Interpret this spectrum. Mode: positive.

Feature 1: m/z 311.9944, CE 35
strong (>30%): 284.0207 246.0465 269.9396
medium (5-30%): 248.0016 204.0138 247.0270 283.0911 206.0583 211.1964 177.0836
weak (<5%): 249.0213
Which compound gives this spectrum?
Likely inorganic or metal-containing ion. A better scan would help confirm this. Retention time: 3392 s.

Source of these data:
Study organism: Brassica oleracea var. capitata
Mass spectrometer: LTQ-FT (Thermo Fisher Scientific)
Run details: tissue: leaf; cultivar: Hatukoi; organism: Brassica oleracea var. capitata
Title: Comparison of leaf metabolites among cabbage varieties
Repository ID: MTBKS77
